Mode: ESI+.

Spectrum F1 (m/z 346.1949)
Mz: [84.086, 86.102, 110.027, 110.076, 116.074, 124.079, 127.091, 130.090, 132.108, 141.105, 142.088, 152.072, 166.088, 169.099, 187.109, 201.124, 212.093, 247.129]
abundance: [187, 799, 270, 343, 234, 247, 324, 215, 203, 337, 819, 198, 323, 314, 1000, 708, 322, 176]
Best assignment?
Main product ions: 212.093 C10H14NO4+, 201.124 C9H17N2O3+, 187.109 C8H15N2O3+. Best ion formula, uncertain: C15H28N3O6+. Much of the strong signal is not assigned to this ion. Retention time: 179 s.

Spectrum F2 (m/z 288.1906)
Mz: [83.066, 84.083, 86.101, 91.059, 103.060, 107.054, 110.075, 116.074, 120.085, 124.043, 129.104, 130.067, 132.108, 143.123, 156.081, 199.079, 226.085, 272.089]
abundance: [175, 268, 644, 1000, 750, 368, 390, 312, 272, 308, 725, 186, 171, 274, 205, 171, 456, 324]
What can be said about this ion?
Best ion formula, uncertain: C13H26N3O4+. This scan alone may not settle the call. Much of the strong signal is not assigned to this ion. Retention time: 177 s.

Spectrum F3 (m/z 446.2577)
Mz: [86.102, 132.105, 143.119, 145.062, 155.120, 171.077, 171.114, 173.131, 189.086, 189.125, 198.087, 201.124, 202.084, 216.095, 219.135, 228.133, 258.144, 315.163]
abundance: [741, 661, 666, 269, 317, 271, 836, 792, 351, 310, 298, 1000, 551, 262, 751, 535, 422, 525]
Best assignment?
Main product ions: 258.144 C11H20N3O4+, 219.135 C9H19N2O4+, 201.124 C9H17N2O3+, 171.114 C8H15N2O2+. Best ion formula, uncertain: C19H36N5O7+. Confidence 0.77. Retention time: 178 s.

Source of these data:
Sample origin: Mus musculus
MS platform: maXis 4G
Preparation in this study: Samples extracted with methanol-water (7:3) with sulfadimethoxine internal standard; reverse phase C18 LC-MS on a maXis qTOF, positive electrospray.
Extract: methanol-water (7:3)
Treatment: PLT bile acid gavage
Material: jejunum
Project: Bile acids gavage experiment
Tags: bile acids, mice
